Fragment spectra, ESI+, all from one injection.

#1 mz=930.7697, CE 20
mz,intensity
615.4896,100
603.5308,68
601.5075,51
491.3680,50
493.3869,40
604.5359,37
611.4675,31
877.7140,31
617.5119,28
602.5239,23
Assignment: Ion formula probably C57H104NO8+. A better scan would help confirm this. Retention time: 6.5 min.

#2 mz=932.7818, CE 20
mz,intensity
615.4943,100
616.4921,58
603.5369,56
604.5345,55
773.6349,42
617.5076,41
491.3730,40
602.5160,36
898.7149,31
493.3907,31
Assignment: Ion formula probably C57H104NO8+. Class: Glycerolipids. What was isolated is the M+2 isotope of that ion. Retention time: 6.5 min.

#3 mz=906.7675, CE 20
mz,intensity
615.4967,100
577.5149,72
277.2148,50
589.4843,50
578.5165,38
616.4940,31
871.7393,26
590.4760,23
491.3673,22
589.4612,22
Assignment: Ion formula probably C55H104NO8+. Retention time: 6.5 min.

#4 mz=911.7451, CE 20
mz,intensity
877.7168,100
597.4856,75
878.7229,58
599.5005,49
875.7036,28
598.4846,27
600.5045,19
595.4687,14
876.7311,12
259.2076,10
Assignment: Ion formula probably C57H100NO7+. Class: Glycerolipids. What was isolated is the M+1 isotope of that ion. Retention time: 6.5 min.

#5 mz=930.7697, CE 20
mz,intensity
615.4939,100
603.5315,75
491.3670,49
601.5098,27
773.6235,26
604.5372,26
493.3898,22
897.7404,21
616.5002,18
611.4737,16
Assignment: Ion formula probably C57H104NO8+. A better scan would help confirm this. Retention time: 6.5 min.

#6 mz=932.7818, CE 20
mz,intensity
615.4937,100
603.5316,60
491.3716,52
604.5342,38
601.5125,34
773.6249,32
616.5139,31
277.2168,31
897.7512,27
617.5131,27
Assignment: Assigned ions: 773.6249 C48H85O7+, 603.5316 C39H71O4+, 491.3716 C30H51O5+. The ion is C57H106NO8+. Retention time: 6.5 min.

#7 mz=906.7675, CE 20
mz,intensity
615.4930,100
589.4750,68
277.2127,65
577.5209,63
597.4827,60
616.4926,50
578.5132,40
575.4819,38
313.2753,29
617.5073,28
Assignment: The ion is C55H104NO8+. A better scan would help confirm this. Retention time: 6.5 min.

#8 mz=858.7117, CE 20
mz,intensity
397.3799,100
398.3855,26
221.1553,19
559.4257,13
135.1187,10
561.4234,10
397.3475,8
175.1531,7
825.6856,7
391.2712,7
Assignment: The ion is C53H96NO7+. A better scan would help confirm this. Retention time: 6.5 min.

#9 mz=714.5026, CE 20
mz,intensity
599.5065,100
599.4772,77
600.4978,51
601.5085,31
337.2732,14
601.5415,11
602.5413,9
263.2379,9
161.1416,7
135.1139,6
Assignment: Ion formula probably C39H73NO8P+. Retention time: 6.5 min.

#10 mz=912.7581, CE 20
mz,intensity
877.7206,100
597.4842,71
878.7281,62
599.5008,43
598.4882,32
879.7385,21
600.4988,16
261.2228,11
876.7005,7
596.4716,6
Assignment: The ion is C57H102NO7+. Retention time: 6.5 min.

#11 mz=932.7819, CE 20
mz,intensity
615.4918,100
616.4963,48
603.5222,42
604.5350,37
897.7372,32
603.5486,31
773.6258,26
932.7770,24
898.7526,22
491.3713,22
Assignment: Ion formula probably C57H106NO8+. A better scan would help confirm this. Retention time: 6.5 min.

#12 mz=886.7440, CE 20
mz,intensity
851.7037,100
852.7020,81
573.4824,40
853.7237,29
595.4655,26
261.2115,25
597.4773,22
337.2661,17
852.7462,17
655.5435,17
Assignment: The ion is C55H100NO7+. A better scan would help confirm this. Retention time: 6.5 min.

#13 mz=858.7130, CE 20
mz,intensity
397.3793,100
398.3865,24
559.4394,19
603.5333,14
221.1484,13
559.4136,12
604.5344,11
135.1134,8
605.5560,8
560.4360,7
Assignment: Ion formula probably C53H96NO7+. A better scan would help confirm this. Retention time: 6.5 min.

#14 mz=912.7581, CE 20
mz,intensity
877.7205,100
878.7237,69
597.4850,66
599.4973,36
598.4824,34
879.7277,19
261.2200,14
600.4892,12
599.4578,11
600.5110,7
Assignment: Fragments: 878.7237 C56H96NO6+, 598.4824 C38H64NO4+, 597.4850 C39H65O4+, 261.2200 C18H29O+. The ion is C57H102NO7+. Retention time: 6.6 min.

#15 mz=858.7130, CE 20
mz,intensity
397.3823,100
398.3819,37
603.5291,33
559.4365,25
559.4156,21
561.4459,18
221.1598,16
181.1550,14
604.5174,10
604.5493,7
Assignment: The ion is C53H96NO7+. A better scan would help confirm this. Retention time: 6.6 min.

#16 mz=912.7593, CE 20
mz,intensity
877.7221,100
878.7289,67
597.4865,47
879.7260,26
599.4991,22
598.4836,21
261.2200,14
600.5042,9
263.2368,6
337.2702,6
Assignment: The ion is C57H102NO7+. A better scan would help confirm this. Retention time: 6.6 min.

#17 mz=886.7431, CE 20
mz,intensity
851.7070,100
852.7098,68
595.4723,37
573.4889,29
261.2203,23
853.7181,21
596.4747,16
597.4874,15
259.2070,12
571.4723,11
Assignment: The ion is C55H100NO7+. Retention time: 6.6 min.

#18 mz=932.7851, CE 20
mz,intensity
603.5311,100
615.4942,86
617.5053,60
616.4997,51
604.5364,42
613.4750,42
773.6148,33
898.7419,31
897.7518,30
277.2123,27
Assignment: Assigned ions: 897.7518 C57H101O7+, 603.5311 C39H71O4+. Ion formula probably C57H106NO8+. Retention time: 6.6 min.

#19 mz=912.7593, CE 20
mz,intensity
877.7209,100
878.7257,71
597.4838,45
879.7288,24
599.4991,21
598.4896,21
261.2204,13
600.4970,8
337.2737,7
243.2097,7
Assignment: Fragments: 878.7257 C56H96NO6+, 600.4970 C38H66NO4+, 337.2737 C21H37O3+, 261.2204 C18H29O+. The ion is C57H102NO7+. Retention time: 6.6 min.

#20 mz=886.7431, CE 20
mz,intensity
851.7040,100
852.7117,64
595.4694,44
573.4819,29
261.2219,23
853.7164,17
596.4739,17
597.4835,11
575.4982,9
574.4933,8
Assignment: Ion formula probably C55H100NO7+. A better scan would help confirm this. Retention time: 6.6 min.

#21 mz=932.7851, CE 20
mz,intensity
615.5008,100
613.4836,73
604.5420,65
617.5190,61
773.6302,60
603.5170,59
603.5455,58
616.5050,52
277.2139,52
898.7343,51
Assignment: Main product ions: 773.6302 C48H85O7+, 615.5008 C39H67O5+, 603.5170 C35H71O7+. Ion formula probably C57H106NO8+. Retention time: 6.6 min.

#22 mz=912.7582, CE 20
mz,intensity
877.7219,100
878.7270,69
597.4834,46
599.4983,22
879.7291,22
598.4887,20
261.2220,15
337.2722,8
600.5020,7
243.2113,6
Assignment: The ion is C57H102NO7+. Retention time: 6.6 min.

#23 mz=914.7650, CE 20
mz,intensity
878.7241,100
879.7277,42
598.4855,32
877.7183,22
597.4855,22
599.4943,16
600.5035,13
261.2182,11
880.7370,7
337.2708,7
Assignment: Ion formula probably C57H102NO7+. What was isolated is the M+2 isotope of that ion. Retention time: 6.6 min.

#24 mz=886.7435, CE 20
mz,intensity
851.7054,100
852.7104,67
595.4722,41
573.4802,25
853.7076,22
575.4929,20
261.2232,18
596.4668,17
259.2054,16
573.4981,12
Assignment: Ion formula probably C55H100NO7+. A better scan would help confirm this. Retention time: 6.6 min.

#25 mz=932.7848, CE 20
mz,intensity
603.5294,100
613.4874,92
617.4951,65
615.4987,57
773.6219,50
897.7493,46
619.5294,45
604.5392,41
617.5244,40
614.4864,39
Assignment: Ion formula probably C57H106NO8+. Retention time: 6.6 min.

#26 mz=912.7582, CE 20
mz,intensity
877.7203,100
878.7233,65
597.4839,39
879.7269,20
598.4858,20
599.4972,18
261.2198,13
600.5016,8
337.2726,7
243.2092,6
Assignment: The ion is C57H102NO7+. Retention time: 6.6 min.

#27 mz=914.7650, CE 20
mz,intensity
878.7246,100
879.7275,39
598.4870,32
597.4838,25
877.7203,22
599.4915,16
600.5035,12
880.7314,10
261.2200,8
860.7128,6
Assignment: Ion formula probably C57H102NO7+. What was isolated is the M+2 isotope of that ion. Retention time: 6.6 min.

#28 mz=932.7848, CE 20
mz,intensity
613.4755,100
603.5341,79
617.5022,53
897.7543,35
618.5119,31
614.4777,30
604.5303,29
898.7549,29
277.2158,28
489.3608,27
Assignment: Ion formula probably C57H106NO8+. Retention time: 6.6 min.

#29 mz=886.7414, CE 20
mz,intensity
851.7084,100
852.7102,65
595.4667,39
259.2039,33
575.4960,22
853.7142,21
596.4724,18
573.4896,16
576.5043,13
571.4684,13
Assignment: Ion formula probably C55H100NO7+. A better scan would help confirm this. Retention time: 6.7 min.

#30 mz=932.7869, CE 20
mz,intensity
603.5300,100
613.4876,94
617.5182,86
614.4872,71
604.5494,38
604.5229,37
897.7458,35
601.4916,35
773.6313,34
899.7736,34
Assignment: Ion formula probably C57H106NO8+. A better scan would help confirm this. Retention time: 6.7 min.

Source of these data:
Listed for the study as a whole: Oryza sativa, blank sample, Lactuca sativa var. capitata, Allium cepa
Mass spectrometer: Waters Xevo G2 Q-Tof
This injection: organism: Glycine max; tissue: seed
Data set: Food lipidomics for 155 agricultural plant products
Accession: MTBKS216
